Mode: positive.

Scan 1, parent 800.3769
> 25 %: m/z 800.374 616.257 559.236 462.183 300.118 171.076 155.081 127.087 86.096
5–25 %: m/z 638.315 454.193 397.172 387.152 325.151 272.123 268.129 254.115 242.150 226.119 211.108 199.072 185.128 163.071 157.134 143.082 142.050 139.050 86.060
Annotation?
Best ion formula, uncertain: C33H54N9O14+. A better scan would help confirm this. Estimated probability 0.73. Observed at 1.4 min.
Peak assignments: 800.374 = C33H54N9O14+ precursor; 616.257 = C24H38N7O12+; 559.236 = C22H35N6O11+; 242.150 = C11H20N3O3+; 226.119 = C10H16N3O3+; 211.108 = C10H15N2O3+; 199.072 = C8H11N2O4+; 185.128 = C9H17N2O2+; 171.076 = C7H11N2O3+; 163.071 = C5H11N2O4+; 157.134 = C8H17N2O+; 143.082 = C6H11N2O2+; 142.050 = C6H8NO3+; 139.050 = C6H7N2O2+; 86.096 = C5H12N+; 86.060 = C4H8NO+

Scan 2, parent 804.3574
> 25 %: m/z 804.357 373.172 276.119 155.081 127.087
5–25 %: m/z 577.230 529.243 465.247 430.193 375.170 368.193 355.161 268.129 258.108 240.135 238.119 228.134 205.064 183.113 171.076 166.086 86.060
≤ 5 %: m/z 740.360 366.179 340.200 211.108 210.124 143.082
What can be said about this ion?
C32H54N9O13S+; most likely C32H53N9O13S as [M+H]+. No structure assigned. Estimated probability 0.75. Observed at 1.5 min.
Peak assignments: 804.357 = C32H54N9O13S+ precursor; 340.200 = C16H22N9+; 268.129 = C12H18N3O4+; 171.076 = C7H11N2O3+; 143.082 = C6H11N2O2+; 86.060 = C4H8NO+

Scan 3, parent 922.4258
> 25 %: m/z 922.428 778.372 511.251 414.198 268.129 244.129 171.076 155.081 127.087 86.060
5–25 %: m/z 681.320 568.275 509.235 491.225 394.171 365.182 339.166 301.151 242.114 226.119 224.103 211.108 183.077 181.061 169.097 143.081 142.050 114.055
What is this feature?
C39H60N11O15+; most likely C39H59N11O15 as [M+H]+. No structure assigned. Estimated probability 0.75. Observed at 1.5 min.
Peak assignments: 922.428 = C39H60N11O15+ precursor; 268.129 = C12H18N3O4+; 244.129 = C10H18N3O4+; 242.114 = C10H16N3O4+; 226.119 = C10H16N3O3+; 224.103 = C10H14N3O3+; 211.108 = C10H15N2O3+; 183.077 = C8H11N2O3+; 181.061 = C8H9N2O3+; 171.076 = C7H11N2O3+; 169.097 = C8H13N2O2+; 143.081 = C6H11N2O2+; 142.050 = C6H8NO3+; 114.055 = C5H8NO2+; 86.060 = C4H8NO+
Structure candidates for C39H59N11O15 [M+H]+, most likely first: CC(NC(=O)C1CCCN1C(=O)CNC(=O)C1CC(O)CN1C(=O)C1CCCN1C(=O)CNC(=O)C1CC(O)CN1C(=O)C1CCCN1C(=O)CNC(=O)C(N)CO)C(=O)NCC(=O)O (in silico), p=10%; other, p=90%

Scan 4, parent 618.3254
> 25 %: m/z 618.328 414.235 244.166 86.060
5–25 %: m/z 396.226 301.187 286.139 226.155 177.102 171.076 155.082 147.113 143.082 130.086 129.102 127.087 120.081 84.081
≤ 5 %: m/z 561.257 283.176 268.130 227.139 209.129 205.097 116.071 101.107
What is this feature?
[M+H]+ of C29H43N7O8; probably NCCCCC(NC(=O)C1CCCN1C(=O)CNC(=O)C1CC(O)CN1C(=O)C(Cc1ccccc1)NC(=O)CN)C(=O)O or a near isomer. Class: Carboxylic acids and derivatives. Estimated probability 0.75. Observed at 1.5 min.
Peak assignments: 618.328 = C29H44N7O8+ precursor; 414.235 = C18H32N5O6+; 301.187 = C13H25N4O4+; 286.139 = C12H20N3O5+; 244.166 = C11H22N3O3+; 226.155 = C11H20N3O2+; 205.097 = C11H13N2O2+; 177.102 = C10H13N2O+; 171.076 = C7H11N2O3+; 147.113 = C6H15N2O2+; 143.082 = C6H11N2O2+; 130.086 = C6H12NO2+; 129.102 = C6H13N2O+; 120.081 = C8H10N+; 101.107 = C5H13N2+; 86.060 = C4H8NO+; 84.081 = C5H10N+
Structure candidates for C29H43N7O8 [M+H]+, most likely first: NCCCCC(NC(=O)C1CCCN1C(=O)CNC(=O)C1CC(O)CN1C(=O)C(Cc1ccccc1)NC(=O)CN)C(=O)O, p=75%; other, p=25%

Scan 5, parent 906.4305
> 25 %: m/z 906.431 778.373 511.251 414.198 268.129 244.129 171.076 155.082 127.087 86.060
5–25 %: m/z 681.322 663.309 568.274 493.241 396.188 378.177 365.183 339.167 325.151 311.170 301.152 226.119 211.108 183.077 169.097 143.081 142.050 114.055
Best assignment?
Best ion formula, uncertain: C39H60N11O14+. Estimated probability 0.52. Observed at 1.5 min.
Peak assignments: 906.431 = C39H60N11O14+ precursor; 268.129 = C12H18N3O4+; 244.129 = C10H18N3O4+; 226.119 = C10H16N3O3+; 211.108 = C10H15N2O3+; 183.077 = C8H11N2O3+; 171.076 = C7H11N2O3+; 169.097 = C8H13N2O2+; 143.081 = C6H11N2O2+; 142.050 = C6H8NO3+; 114.055 = C5H8NO2+; 86.060 = C4H8NO+

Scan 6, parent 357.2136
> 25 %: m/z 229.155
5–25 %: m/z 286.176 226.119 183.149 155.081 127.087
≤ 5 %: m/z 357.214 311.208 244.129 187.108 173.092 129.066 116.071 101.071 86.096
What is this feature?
[M+H]+ of C16H28N4O5; a weak lead is CCC(C)C(NC(=O)C1CCCN1C(=O)CNC(=O)C(C)N)C(=O)O or something close to it. Estimated probability 0.52. Observed at 1.5 min.
Peak assignments: 357.214 = C16H29N4O5+ precursor; 286.176 = C13H24N3O4+; 229.155 = C11H21N2O3+; 226.119 = C10H16N3O3+; 183.149 = C10H19N2O+; 129.066 = C5H9N2O2+
Structure candidates for C16H28N4O5 [M+H]+, most likely first: CCC(C)C(NC(=O)C1CCCN1C(=O)CNC(=O)C(C)N)C(=O)O, p=34%; CC(C)CC(NC(=O)C1CCCN1C(=O)CNC(=O)C(C)N)C(=O)O (in silico), p=4%; other, p=62%

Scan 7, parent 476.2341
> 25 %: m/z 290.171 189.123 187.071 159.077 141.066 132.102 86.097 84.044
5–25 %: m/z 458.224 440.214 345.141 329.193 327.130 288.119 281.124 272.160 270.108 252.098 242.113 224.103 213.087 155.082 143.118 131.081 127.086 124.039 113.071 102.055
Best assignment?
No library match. No confident formula. Losses from the precursor: H2O to 458.224. By mass alone: 159.077 C6H11N2O3+, 143.118 C7H15N2O+, 141.066 C6H9N2O2+, 132.102 C6H14NO2+, 131.081 C5H11N2O2+, 124.039 C6H6NO2+, 113.071 C5H9N2O+, 102.055 C4H8NO2+, 86.097 C5H12N+, 84.044 C4H6NO+. Observed at 1.5 min.

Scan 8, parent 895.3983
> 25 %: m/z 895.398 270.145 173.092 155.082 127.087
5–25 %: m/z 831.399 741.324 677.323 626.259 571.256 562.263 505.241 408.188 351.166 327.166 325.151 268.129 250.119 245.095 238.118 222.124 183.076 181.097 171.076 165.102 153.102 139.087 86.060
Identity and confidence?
[M+H]+ of C38H58N10O13S; a weak lead is CSCCC(NC(=O)C1CCCN1C(=O)CNC(=O)C1CC(O)CN1C(=O)C1CCCN1C(=O)CNC(=O)C1CC(O)CN1C(=O)C1CCCN1C(=O)CN)C(=O)NCC(=O)O or something close to it. Estimated probability 0.52. Observed at 1.5 min.
Peak assignments: 895.398 = C38H59N10O13S+ precursor; 831.399 = C37H55N10O12+; 173.092 = C7H13N2O3+; 171.076 = C7H11N2O3+; 165.102 = C9H13N2O+; 153.102 = C8H13N2O+; 139.087 = C7H11N2O+; 86.060 = C4H8NO+

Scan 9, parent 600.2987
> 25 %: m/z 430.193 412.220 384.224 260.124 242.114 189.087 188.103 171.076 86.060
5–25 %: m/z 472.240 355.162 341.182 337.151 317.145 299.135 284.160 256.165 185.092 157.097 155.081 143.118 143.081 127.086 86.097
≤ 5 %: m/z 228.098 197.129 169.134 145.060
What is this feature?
C25H42N7O10+; most likely C25H41N7O10 as [M+H]+. No structure assigned. Estimated probability 0.81. Observed at 1.5 min.
Peak assignments: 472.240 = C20H34N5O8+; 430.193 = C17H28N5O8+; 412.220 = C18H30N5O6+; 341.182 = C15H25N4O5+; 284.160 = C13H22N3O4+; 260.124 = C10H18N3O5+; 256.165 = C12H22N3O3+; 242.114 = C10H16N3O4+; 228.098 = C9H14N3O4+; 197.129 = C10H17N2O2+; 189.087 = C7H13N2O4+; 188.103 = C7H14N3O3+; 185.092 = C8H13N2O3+; 171.076 = C7H11N2O3+; 169.134 = C9H17N2O+; 157.097 = C7H13N2O2+; 145.060 = C5H9N2O3+; 143.118 = C7H15N2O+; 143.081 = C6H11N2O2+; 86.097 = C5H12N+; 86.060 = C4H8NO+

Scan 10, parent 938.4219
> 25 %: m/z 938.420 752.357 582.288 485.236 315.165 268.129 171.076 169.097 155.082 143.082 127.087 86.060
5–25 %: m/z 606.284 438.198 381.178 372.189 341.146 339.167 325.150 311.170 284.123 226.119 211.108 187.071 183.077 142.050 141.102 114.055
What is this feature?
Best ion formula, uncertain: C39H60N11O16+. Estimated probability 0.67. Observed at 1.5 min.
Peak assignments: 938.420 = C39H60N11O16+ precursor; 284.123 = C12H18N3O5+; 268.129 = C12H18N3O4+; 226.119 = C10H16N3O3+; 211.108 = C10H15N2O3+; 187.071 = C7H11N2O4+; 183.077 = C8H11N2O3+; 171.076 = C7H11N2O3+; 169.097 = C8H13N2O2+; 143.082 = C6H11N2O2+; 142.050 = C6H8NO3+; 141.102 = C7H13N2O+; 114.055 = C5H8NO2+; 86.060 = C4H8NO+

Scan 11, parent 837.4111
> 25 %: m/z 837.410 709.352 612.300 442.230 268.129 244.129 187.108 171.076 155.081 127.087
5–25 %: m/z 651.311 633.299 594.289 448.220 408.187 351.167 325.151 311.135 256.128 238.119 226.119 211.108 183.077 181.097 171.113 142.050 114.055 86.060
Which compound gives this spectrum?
C36H57N10O13+; most likely C36H56N10O13 as [M+H]+. No structure assigned. Estimated probability 0.81. Observed at 1.5 min.
Peak assignments: 837.410 = C36H57N10O13+ precursor; 268.129 = C12H18N3O4+; 244.129 = C10H18N3O4+; 238.119 = C11H16N3O3+; 226.119 = C10H16N3O3+; 211.108 = C10H15N2O3+; 187.108 = C8H15N2O3+; 183.077 = C8H11N2O3+; 181.097 = C9H13N2O2+; 171.113 = C8H15N2O2+; 171.076 = C7H11N2O3+; 142.050 = C6H8NO3+; 114.055 = C5H8NO2+; 86.060 = C4H8NO+

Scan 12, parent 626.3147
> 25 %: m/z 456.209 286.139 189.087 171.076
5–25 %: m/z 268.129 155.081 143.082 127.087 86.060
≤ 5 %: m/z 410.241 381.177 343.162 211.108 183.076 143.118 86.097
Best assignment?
Best ion formula, uncertain: C27H44N7O10+. Estimated probability 0.66. Observed at 1.6 min.
Peak assignments: 456.209 = C19H30N5O8+; 343.162 = C14H23N4O6+; 286.139 = C12H20N3O5+; 268.129 = C12H18N3O4+; 189.087 = C7H13N2O4+; 171.076 = C7H11N2O3+; 143.118 = C7H15N2O+; 143.082 = C6H11N2O2+; 86.060 = C4H8NO+

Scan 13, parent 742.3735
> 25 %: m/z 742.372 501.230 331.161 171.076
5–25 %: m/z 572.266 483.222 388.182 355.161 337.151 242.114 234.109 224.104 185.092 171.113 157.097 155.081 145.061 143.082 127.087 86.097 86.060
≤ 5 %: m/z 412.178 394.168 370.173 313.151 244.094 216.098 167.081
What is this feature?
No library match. Candidate ion formulas, none certain: C35H56N3O14+ 0.08. By mass alone: 171.113 C8H15N2O2+, 171.076 C7H11N2O3+, 157.097 C7H13N2O2+, 145.061 C5H9N2O3+, 143.082 C6H11N2O2+, 86.097 C5H12N+, 86.060 C4H8NO+. Observed at 1.6 min.

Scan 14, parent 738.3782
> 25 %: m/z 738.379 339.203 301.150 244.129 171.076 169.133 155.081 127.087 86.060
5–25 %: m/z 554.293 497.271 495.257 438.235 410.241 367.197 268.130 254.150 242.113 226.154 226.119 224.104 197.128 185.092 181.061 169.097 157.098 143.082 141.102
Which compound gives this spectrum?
Best ion formula, uncertain: C32H52N9O11+. Estimated probability 0.74. Observed at 1.6 min.
Peak assignments: 738.379 = C32H52N9O11+ precursor; 554.293 = C24H40N7O8+; 254.150 = C12H20N3O3+; 244.129 = C10H18N3O4+; 242.113 = C10H16N3O4+; 226.154 = C9H18N6O+•; 226.119 = C10H16N3O3+; 224.104 = C10H14N3O3+; 197.128 = C10H17N2O2+; 185.092 = C8H13N2O3+; 181.061 = C8H9N2O3+; 171.076 = C7H11N2O3+; 169.133 = C9H17N2O+; 169.097 = C8H13N2O2+; 157.098 = C7H13N2O2+; 143.082 = C6H11N2O2+; 141.102 = C7H13N2O+; 86.060 = C4H8NO+

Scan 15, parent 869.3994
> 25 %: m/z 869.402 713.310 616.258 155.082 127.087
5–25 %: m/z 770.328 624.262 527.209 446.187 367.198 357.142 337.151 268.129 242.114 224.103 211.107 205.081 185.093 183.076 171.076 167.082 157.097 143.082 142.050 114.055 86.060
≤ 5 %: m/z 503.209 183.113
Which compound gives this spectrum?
Best ion formula, uncertain: C36H57N10O15+. Estimated probability 0.63. Observed at 1.6 min.
Peak assignments: 869.402 = C36H57N10O15+ precursor; 770.328 = C31H48N9O14+; 357.142 = C15H17N8O3+; 268.129 = C12H18N3O4+; 224.103 = C10H14N3O3+; 211.107 = C10H15N2O3+; 185.093 = C8H13N2O3+; 183.076 = C8H11N2O3+; 171.076 = C7H11N2O3+; 167.082 = C8H11N2O2+; 157.097 = C7H13N2O2+; 143.082 = C6H11N2O2+; 142.050 = C6H8NO3+; 114.055 = C5H8NO2+; 86.060 = C4H8NO+

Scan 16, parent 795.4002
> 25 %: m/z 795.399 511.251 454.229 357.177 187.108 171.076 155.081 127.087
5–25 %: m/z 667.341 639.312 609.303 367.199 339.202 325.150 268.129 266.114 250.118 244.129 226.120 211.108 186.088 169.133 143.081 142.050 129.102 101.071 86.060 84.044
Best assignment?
Best ion formula, uncertain: C34H55N10O12+. Estimated probability 0.59. Observed at 1.6 min.
Peak assignments: 795.399 = C34H55N10O12+ precursor; 268.129 = C12H18N3O4+; 250.118 = C12H16N3O3+; 244.129 = C10H18N3O4+; 226.120 = C10H16N3O3+; 211.108 = C10H15N2O3+; 187.108 = C8H15N2O3+; 186.088 = C7H12N3O3+; 171.076 = C7H11N2O3+; 169.133 = C9H17N2O+; 143.081 = C6H11N2O2+; 142.050 = C6H8NO3+; 129.102 = C6H13N2O+; 101.071 = C4H9N2O+; 86.060 = C4H8NO+; 84.044 = C4H6NO+

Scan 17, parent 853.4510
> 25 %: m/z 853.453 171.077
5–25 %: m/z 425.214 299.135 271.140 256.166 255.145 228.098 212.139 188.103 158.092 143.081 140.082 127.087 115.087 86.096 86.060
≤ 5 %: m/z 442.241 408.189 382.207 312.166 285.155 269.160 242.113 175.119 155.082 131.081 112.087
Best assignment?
Best ion formula, uncertain: C36H61N12O12+. Estimated probability 0.63. Observed at 1.6 min.
Peak assignments: 853.453 = C36H61N12O12+ precursor; 256.166 = C12H22N3O3+; 242.113 = C10H16N3O4+; 228.098 = C9H14N3O4+; 212.139 = C10H18N3O2+; 188.103 = C7H14N3O3+; 175.119 = C6H15N4O2+; 171.077 = C7H11N2O3+; 158.092 = C6H12N3O2+; 143.081 = C6H11N2O2+; 140.082 = C6H10N3O+; 131.081 = C5H11N2O2+; 115.087 = C5H11N2O+; 112.087 = C5H10N3+; 86.096 = C5H12N+; 86.060 = C4H8NO+

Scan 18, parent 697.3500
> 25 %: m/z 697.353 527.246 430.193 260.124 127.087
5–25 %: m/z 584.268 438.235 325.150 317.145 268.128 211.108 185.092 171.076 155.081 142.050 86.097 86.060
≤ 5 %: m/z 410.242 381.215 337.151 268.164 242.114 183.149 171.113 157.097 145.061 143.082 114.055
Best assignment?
C30H49N8O11+; most likely C30H48N8O11 as [M+H]+. No structure assigned. Class: Polypeptides. Estimated probability 0.81. Observed at 1.6 min.
Peak assignments: 697.353 = C30H49N8O11+ precursor; 584.268 = C24H38N7O10+; 527.246 = C22H35N6O9+; 430.193 = C17H28N5O8+; 260.124 = C10H18N3O5+; 211.108 = C10H15N2O3+; 185.092 = C8H13N2O3+; 183.149 = C10H19N2O+; 171.076 = C7H11N2O3+; 157.097 = C7H13N2O2+; 142.050 = C6H8NO3+; 114.055 = C5H8NO2+; 86.097 = C5H12N+; 86.060 = C4H8NO+

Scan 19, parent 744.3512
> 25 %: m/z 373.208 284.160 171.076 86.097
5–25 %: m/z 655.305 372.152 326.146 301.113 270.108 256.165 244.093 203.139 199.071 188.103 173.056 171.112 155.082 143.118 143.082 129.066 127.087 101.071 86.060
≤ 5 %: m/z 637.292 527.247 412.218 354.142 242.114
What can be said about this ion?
Best ion formula, uncertain: C30H50N9O13+. Estimated probability 0.58. Observed at 1.6 min.
Peak assignments: 655.305 = C27H43N8O11+; 284.160 = C13H22N3O4+; 270.108 = C11H16N3O5+; 256.165 = C12H22N3O3+; 244.093 = C9H14N3O5+; 203.139 = C9H19N2O3+; 199.071 = C8H11N2O4+; 188.103 = C7H14N3O3+; 173.056 = C6H9N2O4+; 171.112 = C8H15N2O2+; 171.076 = C7H11N2O3+; 143.118 = C7H15N2O+; 143.082 = C6H11N2O2+; 129.066 = C5H9N2O2+; 101.071 = C4H9N2O+; 86.097 = C5H12N+; 86.060 = C4H8NO+

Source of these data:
Source: Pseudomonas sp. 1606 and Bacillus
Acquired on: Q Exactive
Preparation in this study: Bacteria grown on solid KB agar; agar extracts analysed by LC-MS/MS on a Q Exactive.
Sample: time: 24 h; strain: FZB42
Project: Pseud Bac interaction
Tags: Bacterial interactions
